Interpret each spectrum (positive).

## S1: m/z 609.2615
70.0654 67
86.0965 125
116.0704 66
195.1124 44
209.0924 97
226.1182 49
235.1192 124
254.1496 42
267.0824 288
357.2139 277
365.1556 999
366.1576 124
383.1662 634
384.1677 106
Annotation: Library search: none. Tentative formulas, best first: C24H41N4O14+, score 0.48. Small ions: 116.0704 C5H10NO2+, 86.0965 C5H12N+, 70.0654 C4H8N+. Observed at 35 s.

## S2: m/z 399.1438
56.9652 82
70.0654 95 C4H8N+
73.0287 32
89.0598 41 C4H9O2+
112.9908 46
115.0067 40
116.0706 43 C5H10NO2+
125.0709 44 C6H9N2O+
131.0015 56
133.0172 122
151.0278 60
158.1176 71 C8H16NO2+
160.1334 35
178.1338 81 C10H16N3+
189.0434 184 C5H9N4O2S+
191.0591 370 C5H11N4O2S+
207.0543 38
209.0699 88 C5H13N4O3S+ (C10H10N2O2 lost)
213.1235 98 C10H17N2O3+ (C5H6N4O2S lost)
220.1447 44 C12H18N3O+ (C3H5N3O4S lost)
265.0492 140 C9H9N6O2S+ (C6H14O3 lost)
267.0625 37
279.0291 50
283.0598 391 C9H11N6O3S+ (C6H12O2 lost)
285.0751 37
297.0392 66 C9H9N6O4S+ (C6H14O lost)
301.0704 59 C9H13N6O4S+ (C6H10O lost)
321.0767 33
341.1027 44 C12H17N6O4S+ (C3H6O lost)
381.1332 999 C15H21N6O4S+ (H2O lost)
382.1363 78
399.1419 258 C15H23N6O5S+ (precursor)
Annotation: [M]+ of C15H23N6O5S; probably S-adenosyl-L-methionine, C[S+](CCC(N)C(=O)O)CC1OC(n2cnc3c(N)ncnc32)C(O)C1O or a near isomer. This scan alone may not settle the call. Estimated probability 0.75. Observed at 36 s.
Possible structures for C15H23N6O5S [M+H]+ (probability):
  30% S-adenosyl-L-methionine, C[S+](CCC(N)C(=O)O)CC1OC(n2cnc3c(N)ncnc32)C(O)C1O
  70% not listed

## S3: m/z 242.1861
70.0654 999 C4H8N+ (C8H16N2O2 lost)
71.0687 138
84.0445 51 C4H6NO+ (C8H18N2O lost)
84.0808 191 C5H10N+ (C7H14N2O2 lost)
85.0397 58 C3H5N2O+ (C9H19NO lost)
86.0965 190 C5H12N+ (C7H12N2O2 lost)
89.0597 149
90.0629 49
91.0637 51
98.0600 188 C5H8NO+ (C7H16N2O lost)
112.0756 81 C6H10NO+ (C6H14N2O lost)
113.0709 46 C5H9N2O+ (C7H15NO lost)
113.1073 51 C6H13N2+ (C6H11NO2 lost)
116.0705 38
125.0708 40 C6H9N2O+ (C6H15NO lost)
129.1022 66 C6H13N2O+ (C6H11NO lost)
139.0513 73
141.0658 38
141.1021 230 C7H13N2O+ (C5H11NO lost)
152.1434 42 C10H18N+ (C2H6N2O2 lost)
167.0451 38
167.1178 49 C9H15N2O+ (C3H9NO lost)
169.0971 48 C8H13N2O2+ (C4H11N lost)
179.0813 49
179.1176 64 C10H15N2O+ (C2H9NO lost)
195.1127 500
196.1162 220
197.1288 144 C10H17N2O2+ (C2H7N lost)
197.1647 209 C11H21N2O+ (CH3NO lost)
223.1078 547
224.0910 41
224.1110 303
225.1232 137
225.1597 989 C12H21N2O2+ (NH3 lost)
226.1633 71
242.1861 644 C12H24N3O2+ (precursor)
Annotation: Tentative composition C12H24N3O2+. Estimated probability 0.83. Observed at 36 s.

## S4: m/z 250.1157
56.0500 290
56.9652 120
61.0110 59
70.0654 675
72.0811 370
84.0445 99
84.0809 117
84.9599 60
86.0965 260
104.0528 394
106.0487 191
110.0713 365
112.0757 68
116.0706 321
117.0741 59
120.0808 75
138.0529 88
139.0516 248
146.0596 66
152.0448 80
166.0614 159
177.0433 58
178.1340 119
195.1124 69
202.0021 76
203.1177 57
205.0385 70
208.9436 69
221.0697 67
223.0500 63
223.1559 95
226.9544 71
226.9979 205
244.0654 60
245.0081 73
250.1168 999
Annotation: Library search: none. No confident formula. Small ions: 120.0808 C8H10N+, 116.0706 C5H10NO2+, 112.0757 C6H10NO+, 110.0713 C5H8N3+, 86.0965 C5H12N+, 84.0809 C5H10N+, 84.0445 C4H6NO+, 72.0811 C4H10N+, 70.0654 C4H8N+, 56.0500 C3H6N+. Observed at 38 s.

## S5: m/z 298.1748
70.0654 174 C4H8N+
72.0810 56 C4H10N+
84.0808 58 C5H10N+
87.0441 35 C4H7O2+
89.0597 79
97.0760 78 C5H9N2+
98.0964 41 C6H12N+
103.0389 145 C4H7O3+ (C10H17N3O lost)
110.0713 29 C5H8N3+ (C9H16O4 lost)
116.0705 68 C5H10NO2+ (C9H14N2O2 lost)
121.0859 48 C5H13O3+ (C9H11N3O lost)
125.0710 29 C6H9N2O+ (C8H15NO3 lost)
131.0703 40 C6H11O3+ (C8H13N3O lost)
133.0859 95
137.0709 59 C7H9N2O+ (C7H15NO3 lost)
153.1022 161 C8H13N2O+ (C6H11NO3 lost)
154.0611 52 C6H8N3O2+ (C8H16O2 lost)
155.1179 68 C8H15N2O+ (C6H9NO3 lost)
178.1339 453 C10H16N3+ (C4H8O4 lost)
179.1053 152 C9H13N3O+•
182.0561 121 C7H8N3O3+ (C7H16O lost)
183.1128 70 C9H15N2O2+ (C5H9NO2 lost)
195.1126 96 C10H15N2O2+ (C4H9NO2 lost)
199.1077 141 C9H15N2O3+ (C5H9NO lost)
207.1232 88
209.1285 56 C11H17N2O2+ (C3H7NO2 lost)
212.1399 37 C10H18N3O2+ (C4H6O2 lost)
224.1395 596 C11H18N3O2+ (C3H6O2 lost)
225.1432 33
234.1600 249 C13H20N3O+ (CH2O2 + H2O lost)
235.1183 55
252.1705 44 C13H22N3O2+ (CH2O2 lost)
253.1285 153
254.1500 174 C12H20N3O3+ (C2H4O lost)
280.1656 76 C14H22N3O3+ (H2O lost)
298.1755 999 C14H24N3O4+ (precursor)
Annotation: Tentative composition C14H24N3O4+. Estimated probability 0.61. Observed at 39 s.

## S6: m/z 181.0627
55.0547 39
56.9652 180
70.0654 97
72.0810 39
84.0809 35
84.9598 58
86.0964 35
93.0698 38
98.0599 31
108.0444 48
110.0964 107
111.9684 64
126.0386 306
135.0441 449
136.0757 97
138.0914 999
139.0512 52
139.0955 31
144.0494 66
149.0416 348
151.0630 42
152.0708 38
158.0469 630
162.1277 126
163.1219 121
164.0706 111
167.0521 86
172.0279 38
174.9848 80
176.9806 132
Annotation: Tentative composition C11H10NaO+. Another ion of the same compound would help confirm this. Much of the strong signal is not assigned to this ion. Observed at 39 s.

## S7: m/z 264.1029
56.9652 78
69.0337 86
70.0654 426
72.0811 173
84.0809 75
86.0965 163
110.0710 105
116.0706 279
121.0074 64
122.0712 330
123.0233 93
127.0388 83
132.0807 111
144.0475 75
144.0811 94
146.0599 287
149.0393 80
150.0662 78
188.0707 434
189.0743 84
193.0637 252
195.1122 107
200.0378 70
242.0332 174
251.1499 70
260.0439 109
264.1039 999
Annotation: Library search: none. No confident formula. Small ions: 144.0811 C10H10N+, 132.0807 C9H10N+, 127.0388 C6H7O3+, 122.0712 C6H8N3+, 116.0706 C5H10NO2+, 110.0710 C5H8N3+, 86.0965 C5H12N+, 84.0809 C5H10N+, 72.0811 C4H10N+, 70.0654 C4H8N+, 69.0337 C4H5O+. Observed at 42 s.

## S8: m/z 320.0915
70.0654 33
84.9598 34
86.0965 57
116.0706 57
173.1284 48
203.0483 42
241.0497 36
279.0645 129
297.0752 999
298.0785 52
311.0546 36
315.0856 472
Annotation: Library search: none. No confident formula. Small ions: 116.0706 C5H10NO2+, 86.0965 C5H12N+. Observed at 42 s.

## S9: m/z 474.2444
70.0654 622 C4H8N+
72.0810 188 C4H10N+
84.0809 124 C5H10N+
86.0965 212 C5H12N+
116.0705 511 C5H10NO2+
150.0913 202 C9H12NO+
169.1337 147 C9H17N2O+
180.1019 263 C10H14NO2+
195.1129 124 C10H15N2O2+
196.0960 214 C10H14NO3+
197.1283 216 C10H17N2O2+
198.1126 430 C10H16NO3+
213.1232 603 C10H17N2O3+
214.1077 217 C10H16NO4+
216.1232 573 C10H18NO4+
230.0704 96 C15H8N3+
232.1180 531 C10H18NO5+
234.1337 219 C10H20NO5+
247.1447 384 C14H19N2O2+
249.1600 140 C14H21N2O2+
275.1392 149
276.1315 506
277.1548 285 C15H21N2O3+ (C6H15NO6 lost)
295.1647 709 C15H23N2O4+ (C6H13NO5 lost)
297.0750 134
305.1477 92
310.1063 172
312.1909 120 C15H26N3O4+ (C6H10O5 lost)
315.0827 92 C12H15N2O8+ (C9H21NO lost)
323.1600 190 C16H23N2O5+ (C5H13NO4 lost)
341.1716 122 C16H25N2O6+ (C5H11NO3 lost)
390.2032 644 C20H28N3O5+ (CH8O4 lost)
420.2127 206 C21H30N3O6+ (3 H2O lost)
438.2235 999 C21H32N3O7+ (2 H2O lost)
439.2283 96
474.2470 110 C21H36N3O9+ (precursor)
Annotation: C21H36N3O9+; most likely C21H35N3O9 as [M+H]+. No structure assigned. Estimated probability 0.83. Observed at 42 s.
Possible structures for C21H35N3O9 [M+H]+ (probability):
  21% CC(C)C(NCC(=O)C(O)C(O)C(O)CO)C(=O)N1CCCC1C(=O)N1CCCC1C(=O)O (in silico)
  79% not listed

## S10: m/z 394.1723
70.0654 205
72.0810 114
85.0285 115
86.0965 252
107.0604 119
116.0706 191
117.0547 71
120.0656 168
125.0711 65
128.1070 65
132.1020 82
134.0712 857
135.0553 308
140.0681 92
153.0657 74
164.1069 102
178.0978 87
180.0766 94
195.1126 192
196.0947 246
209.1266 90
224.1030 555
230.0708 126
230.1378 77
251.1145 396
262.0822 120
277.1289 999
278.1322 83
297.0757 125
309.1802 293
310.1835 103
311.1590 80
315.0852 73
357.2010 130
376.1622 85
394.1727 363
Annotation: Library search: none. Tentative formulas, best first: C17H24N5O6+, score 0.61. If right, neutral C17H23N5O6, [M+H]+. Assuming C17H24N5O6+: peaks explained: 376.1622 C17H22N5O5+, 277.1289 C13H17N4O3+, 262.0822 C12H12N3O4+, 251.1145 C11H15N4O3+, 230.1378 C11H20NO4+, 230.0708 C15H8N3+, 224.1030 C10H14N3O3+, 195.1126 C10H15N2O2+, 180.0766 C8H10N3O2+, 178.0978 C9H12N3O+, 164.1069 C10H14NO+, 153.0657 C7H9N2O2+, 135.0553 C7H7N2O+, 134.0712 C7H8N3+, 132.1020 C6H14NO2+, 128.1070 C7H14NO+, 125.0711 C6H9N2O+, 120.0656 C4H10NO3+, 117.0547 C5H9O3+, 116.0706 C5H10NO2+, 107.0604 C6H7N2+, 86.0965 C5H12N+, 85.0285 C4H5O2+, 72.0810 C4H10N+, 70.0654 C4H8N+. Observed at 44 s.

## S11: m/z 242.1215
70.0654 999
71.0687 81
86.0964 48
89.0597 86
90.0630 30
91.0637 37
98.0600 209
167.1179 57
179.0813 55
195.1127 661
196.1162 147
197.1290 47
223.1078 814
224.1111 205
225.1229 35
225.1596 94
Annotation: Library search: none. No confident formula. Small ions: 167.1179 C9H15N2O+, 98.0600 C5H8NO+, 89.0597 C4H9O2+, 70.0654 C4H8N+. Observed at 44 s.

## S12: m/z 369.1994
70.0654 72 C4H8N+
72.0810 30
81.0701 44 C6H9+
84.0809 34
86.0966 47 C5H12N+
89.0597 118 C4H9O2+
95.0855 43 C7H11+
109.1012 49 C8H13+
116.0708 51 C5H10NO2+
128.0705 35
130.0862 36
131.1179 42 C6H15N2O+
133.0861 82
135.1169 51 C10H15+
147.1169 76 C11H15+
161.1325 66 C12H17+
195.1119 43 C10H15N2O2+ (C6H15NaO4 lost)
196.0944 999 C8H15NNaO3+ (C8H15NO3 lost)
197.0975 30
213.1233 40 C10H17N2O3+ (C6H13NaO3 lost)
230.0697 30
239.1492 108 C10H23O6+ (C6H7N2Na lost)
Annotation: Tentative composition C16H30N2NaO6+. Another ion of the same compound would help confirm this. Estimated probability 0.70. Observed at 45 s.

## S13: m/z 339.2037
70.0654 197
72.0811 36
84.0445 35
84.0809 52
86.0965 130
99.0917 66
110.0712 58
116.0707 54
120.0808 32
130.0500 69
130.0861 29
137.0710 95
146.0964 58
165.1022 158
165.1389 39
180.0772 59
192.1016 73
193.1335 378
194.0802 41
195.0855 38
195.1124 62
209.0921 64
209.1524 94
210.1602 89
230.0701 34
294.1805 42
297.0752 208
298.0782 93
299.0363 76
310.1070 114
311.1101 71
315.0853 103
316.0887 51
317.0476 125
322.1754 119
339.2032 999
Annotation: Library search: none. No confident formula. Losses from the precursor: C5H7NO3 to 210.1602. Small ions: 165.1389 C10H17N2+, 165.1022 C9H13N2O+, 146.0964 C10H12N+, 137.0710 C7H9N2O+, 130.0861 C6H12NO2+, 130.0500 C5H8NO3+, 120.0808 C8H10N+, 116.0707 C5H10NO2+, 110.0712 C5H8N3+, 99.0917 C5H11N2+, 86.0965 C5H12N+, 84.0809 C5H10N+, 84.0445 C4H6NO+, 72.0811 C4H10N+, 70.0654 C4H8N+. Observed at 45 s.

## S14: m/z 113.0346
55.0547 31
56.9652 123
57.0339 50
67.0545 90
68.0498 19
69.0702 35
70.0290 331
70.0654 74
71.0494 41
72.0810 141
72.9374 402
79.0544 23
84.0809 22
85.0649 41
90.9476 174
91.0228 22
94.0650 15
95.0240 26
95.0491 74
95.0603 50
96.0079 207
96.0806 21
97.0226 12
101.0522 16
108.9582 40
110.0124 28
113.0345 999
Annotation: The ion is C4H5N2O2+. Observed at 46 s.

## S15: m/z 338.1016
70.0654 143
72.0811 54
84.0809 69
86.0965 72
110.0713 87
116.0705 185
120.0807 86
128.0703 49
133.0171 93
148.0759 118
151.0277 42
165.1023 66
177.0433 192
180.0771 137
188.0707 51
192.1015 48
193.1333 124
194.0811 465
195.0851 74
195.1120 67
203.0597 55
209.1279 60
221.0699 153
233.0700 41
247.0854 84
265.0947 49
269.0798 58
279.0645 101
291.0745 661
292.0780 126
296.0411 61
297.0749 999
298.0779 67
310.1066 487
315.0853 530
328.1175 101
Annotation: Tentative composition C19H16NO5+. This scan alone may not settle the call. Observed at 46 s.

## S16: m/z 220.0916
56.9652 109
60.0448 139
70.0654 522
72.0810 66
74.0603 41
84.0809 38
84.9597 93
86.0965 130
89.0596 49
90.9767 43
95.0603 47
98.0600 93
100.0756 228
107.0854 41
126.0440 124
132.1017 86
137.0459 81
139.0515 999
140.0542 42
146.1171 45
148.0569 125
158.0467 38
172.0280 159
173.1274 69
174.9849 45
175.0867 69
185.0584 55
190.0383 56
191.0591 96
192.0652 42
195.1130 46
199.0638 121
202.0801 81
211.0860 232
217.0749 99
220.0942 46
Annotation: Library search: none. No confident formula. Small ions: 137.0459 C5H5N4O+, 60.0448 C2H6NO+. Observed at 46 s.

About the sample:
Organism: Homo sapiens
Mass spectrometer: Q Exactive
Study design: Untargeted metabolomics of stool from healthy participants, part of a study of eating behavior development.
Clinical group: healthy
Extract: ethanol-water (9:1)
Material: stool
Method: C18 RP-UHPLC, Q Exactive, positive mode
Title: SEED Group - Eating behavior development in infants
